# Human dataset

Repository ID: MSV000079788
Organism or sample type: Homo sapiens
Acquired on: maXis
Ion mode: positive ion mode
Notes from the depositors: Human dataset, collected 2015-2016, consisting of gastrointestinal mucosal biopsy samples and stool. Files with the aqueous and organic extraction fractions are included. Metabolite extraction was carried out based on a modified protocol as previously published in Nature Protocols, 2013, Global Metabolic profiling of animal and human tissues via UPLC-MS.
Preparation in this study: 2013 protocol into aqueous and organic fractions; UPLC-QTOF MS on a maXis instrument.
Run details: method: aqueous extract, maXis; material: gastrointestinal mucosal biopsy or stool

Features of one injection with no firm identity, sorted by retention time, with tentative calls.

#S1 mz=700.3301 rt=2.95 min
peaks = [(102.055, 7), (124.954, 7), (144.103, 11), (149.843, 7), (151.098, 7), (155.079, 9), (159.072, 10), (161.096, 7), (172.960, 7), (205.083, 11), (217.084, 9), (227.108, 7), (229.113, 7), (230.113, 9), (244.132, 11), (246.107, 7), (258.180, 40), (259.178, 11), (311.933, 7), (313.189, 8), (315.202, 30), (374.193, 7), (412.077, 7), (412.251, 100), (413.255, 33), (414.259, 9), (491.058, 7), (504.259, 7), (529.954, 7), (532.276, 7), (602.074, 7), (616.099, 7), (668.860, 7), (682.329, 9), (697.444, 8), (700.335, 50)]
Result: Fragments with one fitting formula: 144.103 C7H14NO2+, 102.055 C4H8NO2+.

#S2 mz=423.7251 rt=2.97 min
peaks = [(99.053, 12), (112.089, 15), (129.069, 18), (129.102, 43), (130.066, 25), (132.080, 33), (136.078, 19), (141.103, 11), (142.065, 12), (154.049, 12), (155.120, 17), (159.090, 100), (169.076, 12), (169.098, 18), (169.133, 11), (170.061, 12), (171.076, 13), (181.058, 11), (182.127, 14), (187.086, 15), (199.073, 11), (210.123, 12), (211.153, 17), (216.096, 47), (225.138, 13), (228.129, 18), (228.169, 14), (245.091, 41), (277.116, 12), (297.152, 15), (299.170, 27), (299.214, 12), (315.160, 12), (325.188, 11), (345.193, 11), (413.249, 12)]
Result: Fragments with one fitting formula: 142.065 C10H8N+, 141.103 C7H13N2O+, 130.066 C9H8N+. Often a marker: 130.066 (indole methylene); isomers are possible.

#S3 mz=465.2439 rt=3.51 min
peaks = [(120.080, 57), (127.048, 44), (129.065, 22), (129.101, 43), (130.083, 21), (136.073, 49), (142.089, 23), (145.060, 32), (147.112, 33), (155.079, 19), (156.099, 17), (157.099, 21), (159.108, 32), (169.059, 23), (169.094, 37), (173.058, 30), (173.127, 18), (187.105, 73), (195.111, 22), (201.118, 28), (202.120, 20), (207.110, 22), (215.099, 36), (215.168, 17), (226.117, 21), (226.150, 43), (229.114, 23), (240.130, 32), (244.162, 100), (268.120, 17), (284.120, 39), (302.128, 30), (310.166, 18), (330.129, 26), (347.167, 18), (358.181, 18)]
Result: Fragments with one fitting formula: 147.112 C6H15N2O2+, 145.060 C5H9N2O3+.

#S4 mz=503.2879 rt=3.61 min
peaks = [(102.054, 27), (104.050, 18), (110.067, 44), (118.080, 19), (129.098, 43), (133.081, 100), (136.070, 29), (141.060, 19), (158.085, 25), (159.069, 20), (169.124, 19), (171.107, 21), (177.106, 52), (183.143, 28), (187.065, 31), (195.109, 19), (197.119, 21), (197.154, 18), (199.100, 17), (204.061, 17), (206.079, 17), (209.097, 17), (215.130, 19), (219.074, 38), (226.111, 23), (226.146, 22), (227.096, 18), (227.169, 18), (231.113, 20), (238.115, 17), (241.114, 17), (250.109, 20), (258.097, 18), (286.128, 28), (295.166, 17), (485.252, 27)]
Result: Fragments with one fitting formula: 104.050 C7H6N+, 102.054 C4H8NO2+.

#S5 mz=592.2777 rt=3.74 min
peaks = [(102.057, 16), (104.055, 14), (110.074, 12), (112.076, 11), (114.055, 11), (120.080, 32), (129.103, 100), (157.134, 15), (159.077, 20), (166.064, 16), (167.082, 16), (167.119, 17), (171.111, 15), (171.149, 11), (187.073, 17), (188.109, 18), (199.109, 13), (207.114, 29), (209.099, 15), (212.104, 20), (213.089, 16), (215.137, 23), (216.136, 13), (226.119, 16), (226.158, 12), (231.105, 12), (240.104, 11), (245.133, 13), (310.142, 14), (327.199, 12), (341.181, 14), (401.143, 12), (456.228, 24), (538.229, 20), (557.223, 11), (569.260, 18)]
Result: Fragments with one fitting formula: 157.134 C8H17N2O+, 129.103 C6H13N2O+, 114.055 C5H8NO2+, 112.076 C6H10NO+.

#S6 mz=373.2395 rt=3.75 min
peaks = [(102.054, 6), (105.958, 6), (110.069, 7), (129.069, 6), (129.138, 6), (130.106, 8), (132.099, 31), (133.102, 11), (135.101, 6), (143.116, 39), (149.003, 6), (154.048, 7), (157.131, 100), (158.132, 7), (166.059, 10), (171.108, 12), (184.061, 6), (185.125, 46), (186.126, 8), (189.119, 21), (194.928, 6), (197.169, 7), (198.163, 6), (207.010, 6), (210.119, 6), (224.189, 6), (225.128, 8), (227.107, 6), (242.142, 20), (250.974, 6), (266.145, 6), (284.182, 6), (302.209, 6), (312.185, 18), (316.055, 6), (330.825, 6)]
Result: Fragments with one fitting formula: 135.101 C6H15O3+, 129.138 C7H17N2+, 102.054 C4H8NO2+.

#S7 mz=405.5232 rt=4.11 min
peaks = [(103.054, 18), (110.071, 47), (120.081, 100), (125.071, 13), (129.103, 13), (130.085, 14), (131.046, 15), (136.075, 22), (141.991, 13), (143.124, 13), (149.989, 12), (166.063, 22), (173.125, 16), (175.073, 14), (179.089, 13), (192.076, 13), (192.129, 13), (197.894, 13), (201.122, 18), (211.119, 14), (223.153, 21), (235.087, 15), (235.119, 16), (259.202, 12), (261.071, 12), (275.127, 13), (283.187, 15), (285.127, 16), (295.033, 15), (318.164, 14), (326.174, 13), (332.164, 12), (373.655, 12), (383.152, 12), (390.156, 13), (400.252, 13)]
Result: Fragments with one fitting formula: 129.103 C6H13N2O+, 120.081 C8H10N+, 103.054 C8H7+. Often a marker: 120.081 (phenylalanine immonium); isomers are possible.

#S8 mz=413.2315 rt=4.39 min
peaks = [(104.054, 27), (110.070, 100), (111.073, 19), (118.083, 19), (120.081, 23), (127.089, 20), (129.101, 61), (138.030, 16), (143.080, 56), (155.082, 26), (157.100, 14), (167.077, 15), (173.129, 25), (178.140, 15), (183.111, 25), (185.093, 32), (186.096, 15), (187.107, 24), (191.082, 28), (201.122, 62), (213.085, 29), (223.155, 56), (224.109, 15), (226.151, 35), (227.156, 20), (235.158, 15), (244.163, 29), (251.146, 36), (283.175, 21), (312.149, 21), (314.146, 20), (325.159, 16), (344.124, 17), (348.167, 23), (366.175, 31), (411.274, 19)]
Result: Fragments with one fitting formula: 120.081 C8H10N+. Often a marker: 120.081 (phenylalanine immonium); isomers are possible.

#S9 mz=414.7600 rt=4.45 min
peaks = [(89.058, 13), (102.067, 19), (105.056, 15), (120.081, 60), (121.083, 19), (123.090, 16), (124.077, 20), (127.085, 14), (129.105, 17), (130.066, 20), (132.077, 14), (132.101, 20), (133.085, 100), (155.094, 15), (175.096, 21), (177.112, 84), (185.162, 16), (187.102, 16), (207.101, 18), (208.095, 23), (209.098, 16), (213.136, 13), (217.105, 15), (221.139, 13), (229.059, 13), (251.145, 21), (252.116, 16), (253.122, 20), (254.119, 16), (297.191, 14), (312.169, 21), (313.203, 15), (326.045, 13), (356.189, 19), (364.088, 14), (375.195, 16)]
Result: Fragments with one fitting formula: 130.066 C9H8N+, 120.081 C8H10N+. Often a marker: 130.066 (indole methylene), 120.081 (phenylalanine immonium); isomers are possible.

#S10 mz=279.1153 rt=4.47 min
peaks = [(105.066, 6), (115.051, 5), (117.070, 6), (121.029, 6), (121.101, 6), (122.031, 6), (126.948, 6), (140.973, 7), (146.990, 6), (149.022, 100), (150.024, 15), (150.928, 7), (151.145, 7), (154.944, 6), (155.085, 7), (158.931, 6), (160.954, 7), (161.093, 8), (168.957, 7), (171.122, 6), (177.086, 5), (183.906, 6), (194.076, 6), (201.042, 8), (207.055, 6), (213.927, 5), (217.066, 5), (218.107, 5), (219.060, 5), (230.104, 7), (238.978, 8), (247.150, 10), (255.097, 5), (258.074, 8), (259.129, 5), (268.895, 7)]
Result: Fragments with one fitting formula: 155.085 C12H11+, 121.101 C9H13+, 117.070 C9H9+.

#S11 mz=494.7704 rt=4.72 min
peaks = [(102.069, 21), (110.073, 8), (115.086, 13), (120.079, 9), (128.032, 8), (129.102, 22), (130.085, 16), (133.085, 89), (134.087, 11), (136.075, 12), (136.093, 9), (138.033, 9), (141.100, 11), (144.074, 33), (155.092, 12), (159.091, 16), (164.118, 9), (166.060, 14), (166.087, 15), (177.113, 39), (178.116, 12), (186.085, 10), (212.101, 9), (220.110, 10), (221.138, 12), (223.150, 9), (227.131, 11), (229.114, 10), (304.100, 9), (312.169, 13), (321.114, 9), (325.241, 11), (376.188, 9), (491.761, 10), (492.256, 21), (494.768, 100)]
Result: Fragments with one fitting formula: 166.087 C9H12NO2+, 159.091 C10H11N2+, 115.086 C5H11N2O+. Often a marker: 159.091 (tryptophan immonium); isomers are possible.

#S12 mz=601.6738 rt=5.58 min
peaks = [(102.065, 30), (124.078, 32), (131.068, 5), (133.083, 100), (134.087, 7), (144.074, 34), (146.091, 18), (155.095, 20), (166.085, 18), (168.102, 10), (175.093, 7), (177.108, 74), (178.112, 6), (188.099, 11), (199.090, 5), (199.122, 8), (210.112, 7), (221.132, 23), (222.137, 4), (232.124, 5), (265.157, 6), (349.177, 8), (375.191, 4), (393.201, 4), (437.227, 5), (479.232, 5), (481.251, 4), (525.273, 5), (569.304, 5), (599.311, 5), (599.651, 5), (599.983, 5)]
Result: Fragments with one fitting formula: 146.091 C5H12N3O2+, 102.065 C3H8N3O+.

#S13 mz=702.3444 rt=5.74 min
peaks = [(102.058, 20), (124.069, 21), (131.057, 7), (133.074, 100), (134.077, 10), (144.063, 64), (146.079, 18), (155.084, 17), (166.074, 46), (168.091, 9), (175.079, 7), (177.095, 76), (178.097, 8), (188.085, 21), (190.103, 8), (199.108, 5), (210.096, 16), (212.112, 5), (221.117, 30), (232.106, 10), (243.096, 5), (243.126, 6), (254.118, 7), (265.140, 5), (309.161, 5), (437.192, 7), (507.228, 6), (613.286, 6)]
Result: No annotation.

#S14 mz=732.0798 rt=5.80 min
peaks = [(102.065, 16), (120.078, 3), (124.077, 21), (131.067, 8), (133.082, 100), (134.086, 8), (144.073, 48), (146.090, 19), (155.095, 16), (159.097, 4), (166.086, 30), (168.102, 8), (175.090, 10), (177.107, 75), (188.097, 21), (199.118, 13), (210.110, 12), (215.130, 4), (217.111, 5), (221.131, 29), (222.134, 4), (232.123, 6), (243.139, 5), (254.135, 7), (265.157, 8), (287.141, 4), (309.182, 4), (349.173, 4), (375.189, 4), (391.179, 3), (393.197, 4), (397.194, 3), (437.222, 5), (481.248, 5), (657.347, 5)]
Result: Fragments with one fitting formula: 124.077 C7H10NO+, 102.065 C3H8N3O+.

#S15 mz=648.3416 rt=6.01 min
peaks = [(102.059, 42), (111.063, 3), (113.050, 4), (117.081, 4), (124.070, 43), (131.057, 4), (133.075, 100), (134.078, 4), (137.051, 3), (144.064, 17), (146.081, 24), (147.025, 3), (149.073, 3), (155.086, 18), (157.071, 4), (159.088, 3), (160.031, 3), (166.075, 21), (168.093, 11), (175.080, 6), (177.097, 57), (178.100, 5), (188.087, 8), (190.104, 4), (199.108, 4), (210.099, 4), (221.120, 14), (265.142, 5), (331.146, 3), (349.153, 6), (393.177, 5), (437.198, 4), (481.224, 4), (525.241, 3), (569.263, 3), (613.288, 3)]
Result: Fragments with one fitting formula: 155.086 C12H11+, 146.081 C6H12NO3+.

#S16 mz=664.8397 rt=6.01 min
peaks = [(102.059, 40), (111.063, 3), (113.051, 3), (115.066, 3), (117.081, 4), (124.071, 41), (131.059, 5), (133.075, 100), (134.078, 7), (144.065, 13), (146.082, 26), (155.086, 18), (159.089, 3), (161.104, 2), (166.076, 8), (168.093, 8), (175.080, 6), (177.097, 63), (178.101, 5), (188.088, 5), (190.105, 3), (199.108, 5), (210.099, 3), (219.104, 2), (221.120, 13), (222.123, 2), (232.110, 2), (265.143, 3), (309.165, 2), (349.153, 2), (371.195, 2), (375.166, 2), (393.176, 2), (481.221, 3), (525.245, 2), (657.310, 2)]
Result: Fragments with one fitting formula: 155.086 C12H11+, 146.082 C6H12NO3+.
